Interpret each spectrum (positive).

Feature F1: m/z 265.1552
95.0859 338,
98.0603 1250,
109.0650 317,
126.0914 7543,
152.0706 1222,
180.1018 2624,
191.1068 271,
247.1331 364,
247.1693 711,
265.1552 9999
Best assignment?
Ion formula probably C14H21N2O3+. This spectrum alone may not be enough to confirm it. Confidence 0.56. Elutes at 4.9 min.
Peak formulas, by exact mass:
m/z 265.1552 C14H21N2O3+ (precursor)
m/z 180.1018 C10H14NO2+ (C4H7NO lost)
m/z 152.0706 C8H10NO2+
m/z 126.0914 C7H12NO+
m/z 109.0650 C7H9O+
m/z 98.0603 C5H8NO+
m/z 95.0859 C7H11+

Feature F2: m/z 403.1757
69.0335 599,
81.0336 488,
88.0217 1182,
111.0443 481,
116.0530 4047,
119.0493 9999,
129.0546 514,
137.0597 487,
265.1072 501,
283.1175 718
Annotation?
Likely formula C22H26O7 ([M+H]+, ion C22H27O7+). Confidence 0.82. Elutes at 5.9 min.
Peak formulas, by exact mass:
m/z 283.1175 C14H19O6+
m/z 265.1072 C14H17O5+
m/z 137.0597 C8H9O2+
m/z 129.0546 C6H9O3+
m/z 119.0493 C8H7O+
m/z 111.0443 C6H7O2+
m/z 81.0336 C5H5O+
m/z 69.0335 C4H5O+

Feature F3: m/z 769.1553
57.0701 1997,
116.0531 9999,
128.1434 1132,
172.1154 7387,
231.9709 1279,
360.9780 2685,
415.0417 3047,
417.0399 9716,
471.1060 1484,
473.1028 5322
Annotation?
Fragments with one fitting formula: 128.1434 C8H18N+, 57.0701 C4H9+. Elutes at 8.7 min.

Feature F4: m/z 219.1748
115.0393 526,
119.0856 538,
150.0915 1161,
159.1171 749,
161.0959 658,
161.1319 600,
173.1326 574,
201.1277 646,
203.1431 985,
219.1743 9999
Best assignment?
Ion formula C15H23O+; adduct and structure open. Confidence 1.00. Elutes at 5.0 min.
Chance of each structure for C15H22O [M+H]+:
Nootkatone, C=C(C)C1CCC2=CC(=O)CC(C)C2(C)C1 12%
not listed 88%
Peak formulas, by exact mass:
m/z 219.1743 C15H23O+ (precursor)
m/z 203.1431 C14H19O+ (CH4 lost)
m/z 173.1326 C13H17+ (C2H6O lost)
m/z 161.1319 C12H17+ (C3H6O lost)
m/z 161.0959 C11H13O+ (C4H10 lost)
m/z 159.1171 C12H15+ (C3H8O lost)
m/z 119.0856 C9H11+

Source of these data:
Species named by the depositors: Cyanobacteria
Acquired on: Q Exactive
Preparation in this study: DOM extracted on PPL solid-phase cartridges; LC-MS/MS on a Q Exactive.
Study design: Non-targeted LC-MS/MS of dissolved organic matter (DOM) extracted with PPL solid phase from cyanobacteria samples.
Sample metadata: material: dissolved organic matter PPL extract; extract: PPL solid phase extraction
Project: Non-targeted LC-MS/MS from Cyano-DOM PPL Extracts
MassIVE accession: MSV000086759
